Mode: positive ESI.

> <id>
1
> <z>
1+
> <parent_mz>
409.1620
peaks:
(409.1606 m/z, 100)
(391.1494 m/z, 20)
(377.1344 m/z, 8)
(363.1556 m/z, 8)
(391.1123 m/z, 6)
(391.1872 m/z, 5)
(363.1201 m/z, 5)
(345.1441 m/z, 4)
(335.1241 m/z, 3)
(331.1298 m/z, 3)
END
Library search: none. No confident formula. Losses from the precursor: C2H6O to 363.1201. It comes off at 306 s.

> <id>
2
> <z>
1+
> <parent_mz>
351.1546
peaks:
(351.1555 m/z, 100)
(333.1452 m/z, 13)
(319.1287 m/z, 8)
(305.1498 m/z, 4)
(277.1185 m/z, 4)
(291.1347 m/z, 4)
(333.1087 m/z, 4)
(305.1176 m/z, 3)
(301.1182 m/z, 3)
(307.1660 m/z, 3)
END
Tentative composition C17H23N2O6+. It comes off at 307 s.
Peaks:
- 277.1185 C14H17N2O4+
- 291.1347 C15H19N2O4+
- 301.1182 C16H17N2O4+
- 305.1498 C16H21N2O4+
- 307.1660 C16H23N2O4+
- 319.1287 C16H19N2O5+
- 333.1452 C17H21N2O5+
- 351.1555 C17H23N2O6+ precursor

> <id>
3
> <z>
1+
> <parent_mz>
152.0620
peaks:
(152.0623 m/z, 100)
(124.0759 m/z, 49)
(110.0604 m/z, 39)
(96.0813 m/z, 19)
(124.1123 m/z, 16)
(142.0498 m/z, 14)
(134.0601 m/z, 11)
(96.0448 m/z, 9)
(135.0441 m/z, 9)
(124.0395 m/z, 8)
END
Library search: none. No confident formula. It comes off at 308 s.

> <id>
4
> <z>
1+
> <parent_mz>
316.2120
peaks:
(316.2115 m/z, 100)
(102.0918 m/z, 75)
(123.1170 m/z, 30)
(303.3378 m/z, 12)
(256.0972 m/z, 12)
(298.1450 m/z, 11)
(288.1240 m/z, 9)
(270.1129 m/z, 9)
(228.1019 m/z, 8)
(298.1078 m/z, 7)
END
Ion C16H30NO5+, likely [M+H]+ of C16H29NO5; structure open. It comes off at 309 s.
Candidates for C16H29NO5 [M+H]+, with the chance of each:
- COC(=O)CCC(=O)OCCN1C(C)(C)CC(O)CC1(C)C, p=0.10
- none of these, p=0.90
Peaks:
- 102.0918 C5H12NO+
- 123.1170 C9H15+
- 316.2115 C16H30NO5+ precursor

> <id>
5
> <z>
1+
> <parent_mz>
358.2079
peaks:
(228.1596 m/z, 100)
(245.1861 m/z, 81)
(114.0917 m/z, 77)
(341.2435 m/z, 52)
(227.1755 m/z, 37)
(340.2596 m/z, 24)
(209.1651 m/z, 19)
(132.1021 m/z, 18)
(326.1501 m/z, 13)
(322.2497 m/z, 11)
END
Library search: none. No confident formula. Fragments with one fitting formula: 132.1021 C6H14NO2+, 114.0917 C6H12NO+. It comes off at 310 s.

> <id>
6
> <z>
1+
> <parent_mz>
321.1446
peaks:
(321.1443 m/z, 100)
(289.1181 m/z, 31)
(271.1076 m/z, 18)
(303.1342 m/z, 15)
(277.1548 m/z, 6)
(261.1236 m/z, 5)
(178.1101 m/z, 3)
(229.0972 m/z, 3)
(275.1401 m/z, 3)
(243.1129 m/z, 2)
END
Ion C16H21N2O5+, likely [M+H]+ of C16H20N2O5; structure open. It comes off at 311 s.
Peaks:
- 178.1101 C10H14N2O+•
- 229.0972 C13H13N2O2+
- 243.1129 C14H15N2O2+
- 261.1236 C14H17N2O3+
- 271.1076 C15H15N2O3+
- 275.1401 C15H19N2O3+
- 277.1548 C15H21N2O3+
- 303.1342 C16H19N2O4+
- 321.1443 C16H21N2O5+ precursor

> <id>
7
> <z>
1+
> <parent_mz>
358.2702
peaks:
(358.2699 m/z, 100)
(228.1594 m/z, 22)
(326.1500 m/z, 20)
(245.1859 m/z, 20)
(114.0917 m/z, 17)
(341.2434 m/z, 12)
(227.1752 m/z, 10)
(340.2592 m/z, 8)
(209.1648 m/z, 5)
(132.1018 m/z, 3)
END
[M+H]+ of C18H35N3O4; best candidate, uncertain: 6-[6-(6-aminohexanoylamino)hexanoylamino]hexanoic acid, NCCCCCC(=O)NCCCCCC(=O)NCCCCCC(=O)O. It comes off at 311 s.
Candidates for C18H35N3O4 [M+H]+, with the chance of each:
- 6-[6-(6-aminohexanoylamino)hexanoylamino]hexanoic acid, NCCCCCC(=O)NCCCCCC(=O)NCCCCCC(=O)O, p=0.67
- none of these, p=0.33
Peaks:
- 114.0917 C6H12NO+
- 132.1018 C6H14NO2+
- 209.1648 C12H21N2O+
- 227.1752 C12H23N2O2+
- 228.1594 C12H22NO3+
- 245.1859 C12H25N2O3+
- 341.2434 C18H33N2O4+
- 358.2699 C18H36N3O4+ precursor

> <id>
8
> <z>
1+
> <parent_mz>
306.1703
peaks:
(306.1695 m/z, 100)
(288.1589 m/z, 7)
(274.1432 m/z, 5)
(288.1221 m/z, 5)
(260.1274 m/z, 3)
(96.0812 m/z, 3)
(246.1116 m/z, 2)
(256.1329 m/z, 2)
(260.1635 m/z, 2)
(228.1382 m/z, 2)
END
Ion formula C17H24NO4+; adduct and structure open. This scan alone may not settle the call. It comes off at 312 s.

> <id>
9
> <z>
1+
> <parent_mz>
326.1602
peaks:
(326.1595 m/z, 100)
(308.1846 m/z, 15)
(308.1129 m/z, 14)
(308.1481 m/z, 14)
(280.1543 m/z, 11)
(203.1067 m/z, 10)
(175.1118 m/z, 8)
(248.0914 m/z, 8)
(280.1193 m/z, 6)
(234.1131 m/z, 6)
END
Ion formula C16H24NO6+; adduct and structure open. This scan alone may not settle the call. It comes off at 312 s.

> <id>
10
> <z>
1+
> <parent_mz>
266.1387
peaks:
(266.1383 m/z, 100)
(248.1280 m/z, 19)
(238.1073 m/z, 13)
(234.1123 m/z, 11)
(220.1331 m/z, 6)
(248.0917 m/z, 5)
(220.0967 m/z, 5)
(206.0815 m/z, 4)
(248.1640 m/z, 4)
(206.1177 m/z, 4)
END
Ion formula C14H20NO4+; adduct and structure open. It comes off at 312 s.
Peaks:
- 206.0815 C11H12NO3+
- 206.1177 C12H16NO2+
- 220.0967 C12H14NO3+
- 220.1331 C13H18NO2+
- 234.1123 C13H16NO3+
- 238.1073 C12H16NO4+
- 266.1383 C14H20NO4+ precursor

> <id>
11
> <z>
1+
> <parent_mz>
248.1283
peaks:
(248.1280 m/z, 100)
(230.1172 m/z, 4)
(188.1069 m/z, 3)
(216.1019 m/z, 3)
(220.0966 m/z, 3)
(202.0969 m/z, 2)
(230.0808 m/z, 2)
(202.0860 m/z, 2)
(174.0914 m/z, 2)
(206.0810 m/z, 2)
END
Ion formula C14H18NO3+; adduct and structure open. It comes off at 313 s.
Peaks:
- 174.0914 C11H12NO+
- 188.1069 C12H14NO+
- 202.0860 C12H12NO2+
- 206.0810 C11H12NO3+
- 216.1019 C13H14NO2+
- 220.0966 C12H14NO3+
- 248.1280 C14H18NO3+ precursor

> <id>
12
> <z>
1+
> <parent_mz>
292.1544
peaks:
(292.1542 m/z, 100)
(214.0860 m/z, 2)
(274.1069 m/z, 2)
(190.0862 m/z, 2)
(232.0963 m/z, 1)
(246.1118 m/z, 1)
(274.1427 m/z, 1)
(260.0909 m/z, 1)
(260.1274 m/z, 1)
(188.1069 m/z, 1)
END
Ion formula C16H22NO4+; adduct and structure open. It comes off at 315 s.

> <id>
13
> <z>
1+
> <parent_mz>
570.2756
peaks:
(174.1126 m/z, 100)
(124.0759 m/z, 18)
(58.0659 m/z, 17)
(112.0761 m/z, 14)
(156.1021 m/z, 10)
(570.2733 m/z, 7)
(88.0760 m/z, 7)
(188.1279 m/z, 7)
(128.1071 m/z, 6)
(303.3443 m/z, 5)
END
Tentative composition C24H44NO14+. It comes off at 316 s.
Peaks:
- 58.0659 C3H8N+
- 88.0760 C4H10NO+
- 112.0761 C6H10NO+
- 124.0759 C7H10NO+
- 128.1071 C7H14NO+
- 156.1021 C8H14NO2+
- 174.1126 C8H16NO3+
- 188.1279 C9H18NO3+
- 570.2733 C24H44NO14+ precursor

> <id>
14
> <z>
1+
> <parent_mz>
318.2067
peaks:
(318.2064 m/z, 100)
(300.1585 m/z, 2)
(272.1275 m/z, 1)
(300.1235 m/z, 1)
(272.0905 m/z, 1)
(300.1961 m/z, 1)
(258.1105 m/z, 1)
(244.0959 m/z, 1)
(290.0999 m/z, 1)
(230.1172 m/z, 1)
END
Tentative composition C19H28NO3+. This scan alone may not settle the call. It comes off at 316 s.

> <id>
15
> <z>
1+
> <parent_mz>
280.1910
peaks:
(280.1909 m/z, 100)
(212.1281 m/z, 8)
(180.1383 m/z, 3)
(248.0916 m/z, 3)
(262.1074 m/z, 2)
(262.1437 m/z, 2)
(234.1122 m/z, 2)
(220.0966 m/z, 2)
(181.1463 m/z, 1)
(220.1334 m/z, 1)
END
Tentative composition C16H26NO3+. It comes off at 317 s.
Peaks:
- 180.1383 C11H18NO+
- 212.1281 C11H18NO3+
- 220.1334 C13H18NO2+
- 280.1909 C16H26NO3+ precursor

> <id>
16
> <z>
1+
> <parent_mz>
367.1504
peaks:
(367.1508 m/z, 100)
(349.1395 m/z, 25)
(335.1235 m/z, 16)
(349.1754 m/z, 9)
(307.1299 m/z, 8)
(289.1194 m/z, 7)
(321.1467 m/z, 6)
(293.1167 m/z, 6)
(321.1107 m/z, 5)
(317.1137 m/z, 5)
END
Tentative composition C17H23N2O7+. This scan alone may not settle the call. It comes off at 317 s.

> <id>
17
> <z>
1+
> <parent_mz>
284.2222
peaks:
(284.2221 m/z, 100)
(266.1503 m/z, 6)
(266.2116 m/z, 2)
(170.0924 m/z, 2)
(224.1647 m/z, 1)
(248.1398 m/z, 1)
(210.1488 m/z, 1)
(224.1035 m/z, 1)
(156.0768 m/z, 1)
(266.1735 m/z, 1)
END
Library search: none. No confident formula. Losses from the precursor: H2O to 266.2116. It comes off at 318 s.

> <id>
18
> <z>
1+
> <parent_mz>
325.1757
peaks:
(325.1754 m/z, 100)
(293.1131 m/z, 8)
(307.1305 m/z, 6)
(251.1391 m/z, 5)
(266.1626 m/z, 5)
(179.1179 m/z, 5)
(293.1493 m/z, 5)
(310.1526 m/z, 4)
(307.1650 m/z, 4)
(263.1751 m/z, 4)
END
Likely calcium adduct ion: CaC10H29N4O5+. It comes off at 322 s.

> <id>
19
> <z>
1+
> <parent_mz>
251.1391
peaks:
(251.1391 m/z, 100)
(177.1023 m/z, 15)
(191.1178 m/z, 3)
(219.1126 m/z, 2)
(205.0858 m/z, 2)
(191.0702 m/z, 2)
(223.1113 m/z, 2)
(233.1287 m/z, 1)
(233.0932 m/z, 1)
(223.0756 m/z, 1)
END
Ion C13H19N2O3+, likely [M+H]+ of C13H18N2O3; structure open. It comes off at 322 s.
Peaks:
- 177.1023 C10H13N2O+
- 191.0702 C11H11O3+
- 191.1178 C11H15N2O+
- 205.0858 C12H13O3+
- 219.1126 C12H15N2O2+
- 233.1287 C13H17N2O2+
- 251.1391 C13H19N2O3+ precursor

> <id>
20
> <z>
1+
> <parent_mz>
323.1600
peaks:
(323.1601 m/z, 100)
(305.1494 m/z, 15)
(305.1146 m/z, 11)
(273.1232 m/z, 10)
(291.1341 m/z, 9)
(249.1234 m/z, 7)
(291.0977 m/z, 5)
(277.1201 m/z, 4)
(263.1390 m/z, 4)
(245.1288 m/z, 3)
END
Tentative composition C16H23N2O5+. It comes off at 323 s.
Peaks:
- 245.1288 C14H17N2O2+
- 249.1234 C13H17N2O3+
- 263.1390 C14H19N2O3+
- 273.1232 C15H17N2O3+
- 277.1201 C14H17N2O4+
- 291.1341 C15H19N2O4+
- 305.1494 C16H21N2O4+
- 323.1601 C16H23N2O5+ precursor

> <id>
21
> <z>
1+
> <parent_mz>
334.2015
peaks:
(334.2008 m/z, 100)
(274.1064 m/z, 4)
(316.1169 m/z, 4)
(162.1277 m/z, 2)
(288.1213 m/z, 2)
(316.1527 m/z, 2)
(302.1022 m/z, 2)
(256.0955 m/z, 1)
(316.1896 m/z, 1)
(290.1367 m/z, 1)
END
Tentative composition C19H28NO4+. This scan alone may not settle the call. It comes off at 323 s.

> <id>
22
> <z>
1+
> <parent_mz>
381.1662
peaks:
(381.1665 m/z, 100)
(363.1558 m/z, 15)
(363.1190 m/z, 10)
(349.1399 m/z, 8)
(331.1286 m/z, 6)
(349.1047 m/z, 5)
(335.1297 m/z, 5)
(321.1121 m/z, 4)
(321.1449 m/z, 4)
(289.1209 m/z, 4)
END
Tentative composition C18H25N2O7+. This scan alone may not settle the call. It comes off at 323 s.
Peaks:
- 321.1449 C16H21N2O5+
- 349.1399 C17H21N2O6+
- 363.1558 C18H23N2O6+
- 381.1665 C18H25N2O7+ precursor

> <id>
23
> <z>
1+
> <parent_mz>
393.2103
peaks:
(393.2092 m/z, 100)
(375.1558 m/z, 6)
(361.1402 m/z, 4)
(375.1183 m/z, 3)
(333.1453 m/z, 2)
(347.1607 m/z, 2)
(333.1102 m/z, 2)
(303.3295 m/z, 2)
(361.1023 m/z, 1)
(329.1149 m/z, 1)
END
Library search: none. No confident formula. It comes off at 324 s.

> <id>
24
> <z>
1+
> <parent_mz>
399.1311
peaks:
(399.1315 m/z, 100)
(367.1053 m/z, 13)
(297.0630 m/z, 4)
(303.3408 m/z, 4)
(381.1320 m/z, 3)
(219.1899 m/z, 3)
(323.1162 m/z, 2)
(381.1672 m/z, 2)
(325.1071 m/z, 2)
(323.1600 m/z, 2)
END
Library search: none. No confident formula. Losses from the precursor: CH4O to 367.1053. It comes off at 324 s.

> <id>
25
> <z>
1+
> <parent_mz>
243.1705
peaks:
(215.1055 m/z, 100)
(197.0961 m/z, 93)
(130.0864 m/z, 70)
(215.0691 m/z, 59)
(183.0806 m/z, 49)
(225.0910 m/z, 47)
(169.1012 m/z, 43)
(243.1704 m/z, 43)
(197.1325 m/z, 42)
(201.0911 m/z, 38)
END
Tentative composition C12H23N2O3+. This scan alone may not settle the call. It comes off at 325 s.

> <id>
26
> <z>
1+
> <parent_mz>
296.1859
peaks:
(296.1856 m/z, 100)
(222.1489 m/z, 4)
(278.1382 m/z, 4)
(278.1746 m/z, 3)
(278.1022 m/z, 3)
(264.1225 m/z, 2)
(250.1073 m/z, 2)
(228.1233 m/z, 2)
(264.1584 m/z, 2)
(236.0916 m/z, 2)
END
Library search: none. No confident formula. Losses from the precursor: C5H8 to 228.1233. It comes off at 326 s.

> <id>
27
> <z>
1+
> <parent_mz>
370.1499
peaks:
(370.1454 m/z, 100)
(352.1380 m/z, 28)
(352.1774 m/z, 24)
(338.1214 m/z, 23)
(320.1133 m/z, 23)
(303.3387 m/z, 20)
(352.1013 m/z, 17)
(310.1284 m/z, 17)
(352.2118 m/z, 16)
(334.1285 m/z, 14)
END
Tentative composition C17H24NO8+. It comes off at 327 s.
Peaks:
- 310.1284 C15H20NO6+
- 320.1133 C16H18NO6+
- 334.1285 C17H20NO6+

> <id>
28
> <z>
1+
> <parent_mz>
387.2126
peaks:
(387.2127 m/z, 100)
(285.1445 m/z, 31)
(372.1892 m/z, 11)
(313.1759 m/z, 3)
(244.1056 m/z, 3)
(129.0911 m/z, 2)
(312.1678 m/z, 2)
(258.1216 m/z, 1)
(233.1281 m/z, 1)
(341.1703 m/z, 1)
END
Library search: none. Candidate ion formulas, none certain: C18H31N2O7+ (85% of fragment height). The first would be C18H30N2O7 as [M+H]+. If C18H31N2O7+: fragment formulas: 313.1759 C15H25N2O5+, 285.1445 C13H21N2O5+, 129.0911 C7H13O2+. It comes off at 329 s.

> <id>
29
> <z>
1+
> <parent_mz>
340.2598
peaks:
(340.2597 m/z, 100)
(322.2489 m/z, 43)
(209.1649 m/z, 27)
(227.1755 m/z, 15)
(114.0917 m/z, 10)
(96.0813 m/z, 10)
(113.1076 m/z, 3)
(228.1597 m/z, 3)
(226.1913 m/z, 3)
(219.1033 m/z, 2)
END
[M+H]+ of C18H33N3O3; best candidate, uncertain: O=C1CCCCCNC(=O)CCCCCNC(=O)CCCCCN1. It comes off at 329 s.
Candidates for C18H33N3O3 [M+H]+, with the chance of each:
- O=C1CCCCCNC(=O)CCCCCNC(=O)CCCCCN1, p=0.61
- none of these, p=0.39
Peaks:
- 96.0813 C6H10N+
- 113.1076 C6H13N2+
- 114.0917 C6H12NO+
- 209.1649 C12H21N2O+
- 226.1913 C12H24N3O+
- 227.1755 C12H23N2O2+
- 228.1597 C12H22NO3+
- 322.2489 C18H32N3O2+
- 340.2597 C18H34N3O3+ precursor

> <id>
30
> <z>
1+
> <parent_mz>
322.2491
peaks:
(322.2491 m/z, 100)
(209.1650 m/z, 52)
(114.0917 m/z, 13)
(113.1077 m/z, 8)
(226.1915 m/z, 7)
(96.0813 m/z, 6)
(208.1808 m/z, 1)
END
Tentative composition C18H32N3O2+. It comes off at 329 s.
Peaks:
- 96.0813 C6H10N+
- 113.1077 C6H13N2+
- 114.0917 C6H12NO+
- 209.1650 C12H21N2O+
- 226.1915 C12H24N3O+
- 322.2491 C18H32N3O2+ precursor

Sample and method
Listed for the study as a whole: Synechococcus, environmental samples
MS platform: Orbitrap QExactive HF
Preparation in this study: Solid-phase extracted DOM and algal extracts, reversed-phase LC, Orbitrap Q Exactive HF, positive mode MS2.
Sample metadata: material: marine DOM
Data set: DOM Interlab-LCMS 2021 - lab15
